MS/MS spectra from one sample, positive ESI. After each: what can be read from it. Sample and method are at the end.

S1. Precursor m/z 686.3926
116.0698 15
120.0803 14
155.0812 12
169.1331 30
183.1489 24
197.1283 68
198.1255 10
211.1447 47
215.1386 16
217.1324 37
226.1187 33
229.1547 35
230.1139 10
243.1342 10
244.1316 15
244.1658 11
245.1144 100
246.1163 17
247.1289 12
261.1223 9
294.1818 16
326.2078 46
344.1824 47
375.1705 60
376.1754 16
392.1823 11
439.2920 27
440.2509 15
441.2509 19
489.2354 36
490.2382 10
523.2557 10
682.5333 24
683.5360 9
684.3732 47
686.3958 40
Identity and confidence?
Ion C33H52N9O7+, likely [M+H]+ of C33H51N9O7; structure open. A better scan would help confirm this. Confidence 0.75. Observed at 5.2 min.
Peak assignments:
  686.3958 C33H52N9O7+ (precursor)
  489.2354 C24H33N4O7+
  217.1324 C13H17N2O+
  215.1386 C10H19N2O3+
  198.1255 C14H16N+
  197.1283 C10H17N2O2+
  183.1489 C10H19N2O+
  169.1331 C9H17N2O+
  155.0812 C7H11N2O2+
  116.0698 C5H10NO2+
Possible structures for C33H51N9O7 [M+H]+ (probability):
  CCC(C)C(NC(=O)C1CCCN1C(=O)C(Cc1ccccc1)NC(=O)C1CCCN1C(=O)CNC(=O)C(N)CCCNC(=N)N)C(=O)O (0.45)
  not listed (0.55)

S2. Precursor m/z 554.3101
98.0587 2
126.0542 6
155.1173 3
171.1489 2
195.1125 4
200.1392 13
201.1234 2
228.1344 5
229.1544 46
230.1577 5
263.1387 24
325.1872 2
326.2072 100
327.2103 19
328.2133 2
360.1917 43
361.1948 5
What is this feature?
Ion C26H44N5O8+, likely [M+H]+ of C26H43N5O8; structure open. A better scan would help confirm this. Confidence 0.78. Observed at 5.2 min.
Peak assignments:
  229.1544 C11H21N2O3+
  200.1392 C9H18N3O2+
  126.0542 C6H8NO2+

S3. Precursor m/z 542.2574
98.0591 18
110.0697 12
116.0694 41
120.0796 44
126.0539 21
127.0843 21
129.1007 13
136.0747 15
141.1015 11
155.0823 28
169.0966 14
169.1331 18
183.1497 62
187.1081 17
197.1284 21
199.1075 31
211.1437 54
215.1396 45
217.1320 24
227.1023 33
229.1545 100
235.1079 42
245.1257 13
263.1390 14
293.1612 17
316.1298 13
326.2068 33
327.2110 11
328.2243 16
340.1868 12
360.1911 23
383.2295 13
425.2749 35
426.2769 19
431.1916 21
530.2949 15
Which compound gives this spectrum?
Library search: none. No confident formula. By mass alone: 116.0694 C5H10NO2+. Observed at 5.3 min.

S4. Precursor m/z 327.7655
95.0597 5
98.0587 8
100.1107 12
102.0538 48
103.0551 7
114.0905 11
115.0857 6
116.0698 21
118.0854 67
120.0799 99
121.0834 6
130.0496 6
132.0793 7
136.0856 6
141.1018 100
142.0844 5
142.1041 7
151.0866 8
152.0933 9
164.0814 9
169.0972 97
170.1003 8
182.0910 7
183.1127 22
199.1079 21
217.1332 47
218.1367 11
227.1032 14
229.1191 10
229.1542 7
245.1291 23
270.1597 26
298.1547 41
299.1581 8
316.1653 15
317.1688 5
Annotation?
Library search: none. No confident formula. By mass alone: 118.0854 C5H12NO2+, 116.0698 C5H10NO2+, 115.0857 C5H11N2O+, 102.0538 C4H8NO2+, 100.1107 C6H14N+. Observed at 5.3 min.

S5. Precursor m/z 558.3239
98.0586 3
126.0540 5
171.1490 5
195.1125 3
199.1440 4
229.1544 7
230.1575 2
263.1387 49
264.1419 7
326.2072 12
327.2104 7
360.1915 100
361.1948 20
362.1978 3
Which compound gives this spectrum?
Likely CC(C)C(N)C(=O)NC(C(=O)N1CCCC1C(=O)N1CCCC1C(=O)NC(Cc1ccccc1)C(=O)O)C(C)C or a close isomer (C29H43N5O6, [M+H]+). Likely class: Polypeptides. Confidence 0.78. Observed at 5.3 min.
Peak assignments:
  360.1915 C19H26N3O4+
  229.1544 C11H21N2O3+
  199.1440 C10H19N2O2+
  171.1490 C9H19N2O+
  126.0540 C6H8NO2+
Possible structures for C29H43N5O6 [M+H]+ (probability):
  CC(C)C(N)C(=O)NC(C(=O)N1CCCC1C(=O)N1CCCC1C(=O)NC(Cc1ccccc1)C(=O)O)C(C)C (0.78)
  not listed (0.22)

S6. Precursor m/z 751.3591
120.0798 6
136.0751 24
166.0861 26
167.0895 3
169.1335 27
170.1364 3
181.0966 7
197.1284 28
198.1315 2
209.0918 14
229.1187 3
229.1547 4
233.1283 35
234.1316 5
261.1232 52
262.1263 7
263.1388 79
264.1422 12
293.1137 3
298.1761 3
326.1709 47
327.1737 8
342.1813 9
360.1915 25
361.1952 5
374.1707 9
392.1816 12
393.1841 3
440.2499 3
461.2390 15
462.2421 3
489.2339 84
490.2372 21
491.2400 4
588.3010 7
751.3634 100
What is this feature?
Likely CC(C)C(NC(=O)C1CCCN1C(=O)C(N)Cc1ccc(O)cc1)C(=O)NC(CCC(=O)O)C(=O)N1CCCC1C(=O)NC(Cc1ccccc1)C(=O)O or a close isomer (C38H50N6O10, [M+H]+). Likely class: Carboxylic acids and derivatives. Confidence 0.78. Observed at 5.3 min.
Peak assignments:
  751.3634 C38H51N6O10+ (precursor)
  209.0918 C10H13N2O3+
  197.1284 C10H17N2O2+
  181.0966 C9H13N2O2+
  169.1335 C9H17N2O+
  166.0861 C9H12NO2+
  136.0751 C8H10NO+
Possible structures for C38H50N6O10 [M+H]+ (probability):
  CC(C)C(NC(=O)C1CCCN1C(=O)C(N)Cc1ccc(O)cc1)C(=O)NC(CCC(=O)O)C(=O)N1CCCC1C(=O)NC(Cc1ccccc1)C(=O)O (0.78)
  not listed (0.22)

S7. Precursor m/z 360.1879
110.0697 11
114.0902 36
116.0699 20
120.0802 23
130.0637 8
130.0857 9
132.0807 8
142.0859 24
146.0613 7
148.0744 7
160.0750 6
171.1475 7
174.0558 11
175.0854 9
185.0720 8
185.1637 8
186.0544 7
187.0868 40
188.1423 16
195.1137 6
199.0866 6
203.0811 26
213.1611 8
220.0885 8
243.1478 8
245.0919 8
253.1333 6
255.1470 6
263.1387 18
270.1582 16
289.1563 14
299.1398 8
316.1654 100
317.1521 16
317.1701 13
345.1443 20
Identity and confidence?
Likely metal adduct ion. Confidence 0.51. Observed at 5.3 min.

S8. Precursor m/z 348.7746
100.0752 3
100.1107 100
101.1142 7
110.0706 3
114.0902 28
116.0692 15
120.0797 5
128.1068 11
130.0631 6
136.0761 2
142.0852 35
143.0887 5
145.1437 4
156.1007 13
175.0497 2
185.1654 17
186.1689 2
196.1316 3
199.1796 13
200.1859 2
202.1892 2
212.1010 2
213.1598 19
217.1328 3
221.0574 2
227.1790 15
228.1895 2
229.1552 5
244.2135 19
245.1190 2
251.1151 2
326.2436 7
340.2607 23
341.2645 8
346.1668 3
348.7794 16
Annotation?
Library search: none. No confident formula. By mass alone: 116.0692 C5H10NO2+, 100.1107 C6H14N+. Observed at 5.4 min.

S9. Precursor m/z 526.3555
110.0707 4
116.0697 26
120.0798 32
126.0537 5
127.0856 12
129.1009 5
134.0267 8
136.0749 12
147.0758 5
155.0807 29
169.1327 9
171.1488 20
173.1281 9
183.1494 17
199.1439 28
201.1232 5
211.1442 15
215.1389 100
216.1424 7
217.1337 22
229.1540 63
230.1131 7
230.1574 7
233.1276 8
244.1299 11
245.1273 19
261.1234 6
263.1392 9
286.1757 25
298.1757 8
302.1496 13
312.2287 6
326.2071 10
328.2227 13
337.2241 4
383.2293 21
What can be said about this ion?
Ion C26H48N5O6+, likely [M+H]+ of C26H47N5O6; structure open. Confidence 0.73. Observed at 5.4 min.
Peak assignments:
  337.2241 C17H29N4O3+
  328.2227 C16H30N3O4+
  326.2071 C16H28N3O4+
  312.2287 C16H30N3O3+
  298.1757 C14H24N3O4+
  245.1273 C14H17N2O2+
  233.1276 C13H17N2O2+
  230.1131 C9H16N3O4+
  229.1540 C11H21N2O3+
  217.1337 C13H17N2O+
  215.1389 C10H19N2O3+
  211.1442 C11H19N2O2+
  201.1232 C9H17N2O3+
  199.1439 C10H19N2O2+
  183.1494 C10H19N2O+
  173.1281 C8H17N2O2+
  171.1488 C9H19N2O+
  169.1327 C9H17N2O+
  155.0807 C7H11N2O2+
  147.0758 C5H11N2O3+
  136.0749 C8H10NO+
  129.1009 C6H13N2O+
  127.0856 C6H11N2O+
  126.0537 C6H8NO2+
  116.0697 C5H10NO2+
  110.0707 C5H8N3+

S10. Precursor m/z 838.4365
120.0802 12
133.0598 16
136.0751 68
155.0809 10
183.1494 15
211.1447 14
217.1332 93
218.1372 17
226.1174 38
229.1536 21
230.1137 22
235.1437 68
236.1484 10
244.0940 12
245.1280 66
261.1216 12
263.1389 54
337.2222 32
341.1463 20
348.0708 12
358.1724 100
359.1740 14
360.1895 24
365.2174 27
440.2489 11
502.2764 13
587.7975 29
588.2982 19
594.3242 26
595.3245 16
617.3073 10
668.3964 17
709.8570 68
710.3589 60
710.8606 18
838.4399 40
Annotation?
Ion C41H60N9O10+, likely [M+H]+ of C41H59N9O10; structure open. A better scan would help confirm this. Confidence 0.81. Observed at 5.4 min.
Peak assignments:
  838.4399 C41H60N9O10+ (precursor)
  235.1437 C13H19N2O2+
  229.1536 C11H21N2O3+
  226.1174 C10H16N3O3+
  217.1332 C13H17N2O+
  183.1494 C10H19N2O+
  155.0809 C7H11N2O2+
  136.0751 C8H10NO+
  133.0598 C4H9N2O3+
Possible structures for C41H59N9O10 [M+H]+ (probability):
  CCC(C)C(NC(=O)C1CCCN1C(=O)CNC(=O)C1CCCN1C(=O)C(Cc1ccccc1)NC(=O)C1CCCN1)C(=O)N1CCCC1C(=O)NC(CC(N)=O)C(=O)O (0.42)
  CC(C)CC(NC(=O)C1CCCN1C(=O)CNC(=O)C1CCCN1C(=O)C(Cc1ccccc1)NC(=O)C1CCCN1)C(=O)N1CCCC1C(=O)NC(CC(N)=O)C(=O)O (in silico) (0.04)
  not listed (0.54)

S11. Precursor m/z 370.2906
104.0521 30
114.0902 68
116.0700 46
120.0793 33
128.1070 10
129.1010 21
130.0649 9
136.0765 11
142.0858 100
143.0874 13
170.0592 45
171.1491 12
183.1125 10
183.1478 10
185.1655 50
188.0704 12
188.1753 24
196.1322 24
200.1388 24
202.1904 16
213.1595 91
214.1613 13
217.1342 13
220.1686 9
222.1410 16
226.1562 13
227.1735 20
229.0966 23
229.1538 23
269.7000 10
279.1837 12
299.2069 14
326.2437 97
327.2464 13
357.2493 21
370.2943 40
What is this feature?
Tentative composition C21H40NO4+. Confidence 0.72. Observed at 5.4 min.
Peak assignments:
  370.2943 C21H40NO4+ (precursor)
  196.1322 C11H18NO2+
  142.0858 C7H12NO2+
  136.0765 C8H10NO+
  130.0649 C9H8N+
  128.1070 C7H14NO+
  116.0700 C5H10NO2+
  114.0902 C6H12NO+

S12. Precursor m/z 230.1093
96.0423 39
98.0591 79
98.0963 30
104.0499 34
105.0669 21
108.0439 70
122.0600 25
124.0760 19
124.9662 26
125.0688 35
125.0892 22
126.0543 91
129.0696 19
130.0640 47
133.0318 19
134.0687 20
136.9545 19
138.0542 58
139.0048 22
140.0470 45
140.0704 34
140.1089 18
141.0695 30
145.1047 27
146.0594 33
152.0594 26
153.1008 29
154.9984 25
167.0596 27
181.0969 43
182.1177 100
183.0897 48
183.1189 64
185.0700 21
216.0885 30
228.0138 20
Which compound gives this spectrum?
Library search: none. No confident formula. Observed at 5.5 min.

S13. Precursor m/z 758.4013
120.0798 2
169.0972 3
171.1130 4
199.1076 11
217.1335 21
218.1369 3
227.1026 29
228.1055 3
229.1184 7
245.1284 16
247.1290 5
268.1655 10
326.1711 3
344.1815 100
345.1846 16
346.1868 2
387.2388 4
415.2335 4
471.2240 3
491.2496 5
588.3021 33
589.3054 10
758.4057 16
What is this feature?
Ion C37H56N7O10+, likely [M+H]+ of C37H55N7O10; structure open. Likely class: Carboxylic acids and derivatives. Confidence 0.88. Observed at 5.5 min.
Peak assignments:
  758.4057 C37H56N7O10+ (precursor)
  217.1335 C13H17N2O+
  199.1076 C9H15N2O3+
  171.1130 C8H15N2O2+
Possible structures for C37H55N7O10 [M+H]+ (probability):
  CC(NC(=O)C(N)C(C)C)C(=O)N1CCCC1C(=O)NC(Cc1ccccc1)C(=O)N1CCCC1C(=O)NC(CCC(=O)O)C(=O)NC(C(=O)O)C(C)C (in silico) (0.22)
  not listed (0.78)

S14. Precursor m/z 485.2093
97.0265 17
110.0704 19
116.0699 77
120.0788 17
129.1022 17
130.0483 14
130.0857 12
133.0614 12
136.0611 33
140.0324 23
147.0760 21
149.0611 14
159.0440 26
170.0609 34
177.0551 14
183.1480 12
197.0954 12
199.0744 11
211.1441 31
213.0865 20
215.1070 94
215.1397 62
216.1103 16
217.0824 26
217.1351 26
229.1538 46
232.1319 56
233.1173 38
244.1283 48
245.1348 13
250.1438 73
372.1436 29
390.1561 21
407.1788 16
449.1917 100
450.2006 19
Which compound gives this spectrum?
Ion C22H33N2O10+, likely [M+H]+ of C22H32N2O10; structure open. Likely class: Carboxylic acids and derivatives. A better scan would help confirm this. Confidence 0.91. Observed at 5.5 min.
Peak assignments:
  449.1917 C22H29N2O8+ (2 H2O lost)
  407.1788 C20H27N2O7+ (C2H6O3 lost)
  390.1561 C20H24NO7+ (C2H9NO3 lost)
  372.1436 C20H22NO6+
  250.1438 C14H20NO3+
  245.1348 C12H21O5+
  233.1173 C14H17O3+
  232.1319 C14H18NO2+
  229.1538 C11H21N2O3+
  215.1070 C14H15O2+
  213.0865 C9H13N2O4+
  211.1441 C11H19N2O2+
  199.0744 C13H11O2+
  197.0954 C14H13O+
  183.1480 C10H19N2O+
  177.0551 C10H9O3+
  170.0609 C11H8NO+
  159.0440 C10H7O2+
  147.0760 C5H11N2O3+
  140.0324 C6H6NO3+
  136.0611 C4H10NO4+
  133.0614 C4H9N2O3+
  130.0857 C6H12NO2+
  130.0483 C5H8NO3+
  129.1022 C6H13N2O+
  116.0699 C5H10NO2+
  97.0265 C5H5O2+
Possible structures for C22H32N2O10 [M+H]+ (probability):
  CC(=O)NC(CC(=O)O)C(O)C(O)C(=O)NC(CC(C)C)C(O)Cc1cccc(O)c1C(=O)O (in silico) (0.16)
  not listed (0.84)

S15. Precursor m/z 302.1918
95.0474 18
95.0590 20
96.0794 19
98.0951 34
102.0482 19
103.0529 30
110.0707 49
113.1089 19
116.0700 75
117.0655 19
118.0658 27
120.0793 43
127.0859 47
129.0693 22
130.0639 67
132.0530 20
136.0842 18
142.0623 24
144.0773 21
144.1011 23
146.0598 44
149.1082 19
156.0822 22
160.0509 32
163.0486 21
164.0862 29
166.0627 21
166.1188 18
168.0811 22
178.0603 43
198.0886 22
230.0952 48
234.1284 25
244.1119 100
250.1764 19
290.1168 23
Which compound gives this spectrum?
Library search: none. No confident formula. Losses from the precursor: C5H8 to 234.1284. By mass alone: 116.0700 C5H10NO2+, 98.0951 C6H12N+. Observed at 5.5 min.

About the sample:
Sample origin: Photorhabdus or Xenorhabdus
Mass spectrometer: impact
Preparation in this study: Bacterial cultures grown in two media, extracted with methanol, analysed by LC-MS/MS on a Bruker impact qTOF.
Extract: methanol
Material: bacterial culture extract
Method: Bruker impact qTOF LC-MS/MS
Project: PhotoXeno Thai screen
Repository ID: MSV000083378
